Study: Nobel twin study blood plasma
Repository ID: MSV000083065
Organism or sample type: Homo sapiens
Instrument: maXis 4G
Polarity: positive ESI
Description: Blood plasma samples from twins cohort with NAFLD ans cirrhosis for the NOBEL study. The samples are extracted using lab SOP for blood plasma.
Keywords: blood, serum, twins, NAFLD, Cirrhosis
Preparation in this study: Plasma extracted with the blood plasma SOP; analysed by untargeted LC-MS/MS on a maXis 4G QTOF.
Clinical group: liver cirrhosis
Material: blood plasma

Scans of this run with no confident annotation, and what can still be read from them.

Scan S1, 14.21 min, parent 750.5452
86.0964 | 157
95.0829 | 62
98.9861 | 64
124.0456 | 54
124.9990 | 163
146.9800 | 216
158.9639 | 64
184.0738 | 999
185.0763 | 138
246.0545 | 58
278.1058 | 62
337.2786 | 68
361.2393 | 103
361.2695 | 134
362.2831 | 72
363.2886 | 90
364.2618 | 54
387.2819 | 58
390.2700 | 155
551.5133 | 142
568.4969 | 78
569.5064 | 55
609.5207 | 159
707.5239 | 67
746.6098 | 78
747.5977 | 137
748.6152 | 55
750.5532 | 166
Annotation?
Ion formula probably C43H77NO7P+.

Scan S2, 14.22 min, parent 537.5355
281.2942 | 145 C18H37N2+
282.2789 | 999 C18H36NO+
283.2825 | 123
299.3074 | 138
537.5385 | 377 C34H69N2O2+ (precursor)
Identity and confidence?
[M+H]+ of C34H68N2O2; a weak lead is N-[2-(hexadecanoylamino)ethyl]hexadecanamide, CCCCCCCCCCCCCCCC(=O)NCCNC(=O)CCCCCCCCCCCCCCC or something close to it. Class: Fatty Acyls. Confidence 0.68.
Possible structures for C34H68N2O2 [M+H]+ (probability): N-[2-(hexadecanoylamino)ethyl]hexadecanamide, CCCCCCCCCCCCCCCC(=O)NCCNC(=O)CCCCCCCCCCCCCCC (0.68) | not listed (0.32)

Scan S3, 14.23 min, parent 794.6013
86.0952 | 47 C5H12N+
146.9802 | 94
184.0729 | 999 C5H15NO4P+
185.0770 | 49
782.5668 | 48
790.5917 | 48
791.5717 | 72
792.5906 | 169
794.6063 | 334 C46H85NO7P+ (precursor)
Which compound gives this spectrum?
Ion formula probably C46H85NO7P+. Class: Glycerophospholipids. Confidence 0.63.

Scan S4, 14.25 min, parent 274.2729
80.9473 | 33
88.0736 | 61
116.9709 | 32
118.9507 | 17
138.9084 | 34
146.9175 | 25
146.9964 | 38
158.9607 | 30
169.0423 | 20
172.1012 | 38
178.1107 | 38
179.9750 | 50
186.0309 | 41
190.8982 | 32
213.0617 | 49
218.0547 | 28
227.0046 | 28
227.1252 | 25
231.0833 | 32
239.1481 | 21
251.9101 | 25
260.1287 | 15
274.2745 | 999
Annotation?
Ion formula probably C16H36NO2+. A better scan would help confirm this.

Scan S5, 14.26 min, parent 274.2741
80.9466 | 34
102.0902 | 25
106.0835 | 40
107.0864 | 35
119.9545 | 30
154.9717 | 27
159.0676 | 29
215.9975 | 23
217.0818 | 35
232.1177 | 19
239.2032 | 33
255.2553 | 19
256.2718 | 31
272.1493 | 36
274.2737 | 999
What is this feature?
Ion formula probably C16H36NO2+.

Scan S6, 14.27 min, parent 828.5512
86.0983 | 130
105.0686 | 51 C8H9+
146.9812 | 999
184.0728 | 701 C5H15NO4P+
185.0764 | 70
231.1828 | 51
341.3043 | 88 C21H41O3+
469.2698 | 61 C25H42O6P+
478.3393 | 53
623.5070 | 58
627.5297 | 146 C41H71O4+
628.5316 | 53
645.4816 | 181 C36H70O7P+
648.5232 | 52
648.5703 | 83 C44H74NO2+
649.5204 | 623 C46H67NO+•
650.5220 | 313
650.5819 | 70 C44H76NO2+
756.5456 | 57
760.5767 | 47
767.6766 | 49
769.4949 | 59
770.4939 | 85
773.5084 | 203 C45H74O8P+ (C3H5N lost)
774.5037 | 76 C44H73NO8P+ (C4H6 lost)
826.5220 | 58
826.6743 | 64
828.5624 | 383
Best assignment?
C48H79NO8P+; most likely C48H78NO8P as [M+H]+. No structure assigned. Class: Glycerophospholipids. A better scan would help confirm this. Confidence 0.75.

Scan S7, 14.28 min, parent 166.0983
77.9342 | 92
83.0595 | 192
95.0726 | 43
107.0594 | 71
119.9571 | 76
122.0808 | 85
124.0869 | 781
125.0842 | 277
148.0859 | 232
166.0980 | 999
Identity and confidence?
Mass differences fit C2H2O to 124.0869. Small ions: 148.0859 C8H10N3+, 107.0594 C6H7N2+, 83.0595 C4H7N2+. No confident formula. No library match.

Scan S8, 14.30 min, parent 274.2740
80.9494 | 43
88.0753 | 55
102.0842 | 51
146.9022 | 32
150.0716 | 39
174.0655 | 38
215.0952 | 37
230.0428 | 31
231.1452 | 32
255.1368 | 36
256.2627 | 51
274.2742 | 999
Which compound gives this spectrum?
The ion is C16H36NO2+.

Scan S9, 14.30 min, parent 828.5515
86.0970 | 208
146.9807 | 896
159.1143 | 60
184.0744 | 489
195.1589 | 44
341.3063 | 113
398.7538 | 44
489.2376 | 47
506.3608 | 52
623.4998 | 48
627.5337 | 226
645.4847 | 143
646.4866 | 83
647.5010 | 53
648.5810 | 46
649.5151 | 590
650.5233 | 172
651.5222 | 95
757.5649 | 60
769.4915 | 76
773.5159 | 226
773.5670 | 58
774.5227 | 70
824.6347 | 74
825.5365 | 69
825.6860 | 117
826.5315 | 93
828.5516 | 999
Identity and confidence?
The ion is C48H79NO8P+. A better scan would help confirm this.

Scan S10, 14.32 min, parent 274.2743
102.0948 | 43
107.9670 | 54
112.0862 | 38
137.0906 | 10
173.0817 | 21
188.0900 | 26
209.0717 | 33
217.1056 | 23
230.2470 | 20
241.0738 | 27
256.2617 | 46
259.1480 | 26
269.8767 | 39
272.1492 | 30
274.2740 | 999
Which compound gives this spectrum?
C16H36NO2+; most likely C16H35NO2 as [M+H]+. No structure assigned.

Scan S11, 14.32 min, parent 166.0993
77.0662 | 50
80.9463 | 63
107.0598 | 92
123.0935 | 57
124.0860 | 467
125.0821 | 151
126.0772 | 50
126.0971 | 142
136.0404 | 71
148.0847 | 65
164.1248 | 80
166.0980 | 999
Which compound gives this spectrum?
Mass differences fit HNCO to 123.0935. No confident formula. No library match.

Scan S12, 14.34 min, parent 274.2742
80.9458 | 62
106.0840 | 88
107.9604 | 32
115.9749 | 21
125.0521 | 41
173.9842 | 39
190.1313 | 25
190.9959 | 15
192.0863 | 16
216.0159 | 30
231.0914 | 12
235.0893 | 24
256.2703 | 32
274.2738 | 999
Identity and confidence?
Ion formula probably C16H36NO2+.

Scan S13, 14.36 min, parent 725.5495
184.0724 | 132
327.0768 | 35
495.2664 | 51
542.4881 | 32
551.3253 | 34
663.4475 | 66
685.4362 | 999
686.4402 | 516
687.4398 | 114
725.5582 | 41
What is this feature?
Ion formula probably C42H78O7P+. This ion alone may not settle the call. Much of the strong signal is not assigned to this ion.

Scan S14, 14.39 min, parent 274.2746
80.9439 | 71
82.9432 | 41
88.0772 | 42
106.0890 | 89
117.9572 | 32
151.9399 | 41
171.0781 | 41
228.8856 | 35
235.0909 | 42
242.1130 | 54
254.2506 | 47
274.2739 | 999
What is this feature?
Ion formula probably C16H36NO2+.

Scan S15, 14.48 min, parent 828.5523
86.0964 | 239 C5H12N+
95.0848 | 54 C7H11+
124.0860 | 48
125.0819 | 58
131.0836 | 52
146.9814 | 878
147.1219 | 49
162.1031 | 83
163.0958 | 52 C7H15O4+
164.1162 | 72
165.1116 | 346 C7H17O4+
166.1005 | 252
167.0994 | 99
184.0714 | 260 C9H12O4+•
341.3064 | 71
623.5048 | 112 C44H65NO+•
624.5094 | 43
627.5393 | 81
645.4857 | 354
646.4929 | 179
647.4937 | 45
649.5164 | 436
650.5184 | 68
650.5833 | 53 C44H76NO2+
769.4857 | 161
770.4824 | 60
773.5013 | 68
828.5531 | 999 C48H79NO8P+ (precursor)
What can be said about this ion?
C48H79NO8P+; most likely C48H78NO8P as [M+H]+. No structure assigned. Class: Glycerophospholipids. A better scan would help confirm this. Confidence 0.80.

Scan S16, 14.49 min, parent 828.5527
83.0863 | 20
86.0959 | 100 C5H12N+
124.9983 | 20
146.9813 | 407 C2H5NaO4P+
163.0932 | 50
165.1132 | 169
166.1004 | 51
167.1031 | 19
184.0735 | 93
185.0775 | 17
341.2997 | 21
489.2511 | 24
513.2366 | 17 C27H39NaO6P+
623.5008 | 77
627.5261 | 30
628.5403 | 18
645.4822 | 190
646.4828 | 91
649.5165 | 167
650.5158 | 59
650.5873 | 36
756.5535 | 19 C42H79NO8P+ (C4HNa lost)
769.4759 | 66 C43H71NaO8P+ (C3H9N lost)
770.4763 | 31
773.5109 | 42 C45H74O8P+ (CH6NNa lost)
824.6895 | 18
825.5374 | 19
828.5515 | 999 C46H80NNaO8P+ (precursor)
Annotation?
Tentatively the lipid PC 38:6 (C46H80NO8P, [M+Na]+). Confidence 0.56.

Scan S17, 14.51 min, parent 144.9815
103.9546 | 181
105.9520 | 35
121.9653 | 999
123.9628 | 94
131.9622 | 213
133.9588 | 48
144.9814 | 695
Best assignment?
Likely inorganic or metal-containing ion. Confidence 0.80.

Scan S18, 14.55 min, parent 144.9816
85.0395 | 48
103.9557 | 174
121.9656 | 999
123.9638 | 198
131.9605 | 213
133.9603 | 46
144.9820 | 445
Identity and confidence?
Likely inorganic or metal-containing ion. Confidence 0.80.

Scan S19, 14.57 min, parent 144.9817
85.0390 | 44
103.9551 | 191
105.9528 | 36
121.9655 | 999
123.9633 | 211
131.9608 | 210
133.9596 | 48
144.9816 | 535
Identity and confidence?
Likely inorganic or metal-containing ion. Confidence 0.80.
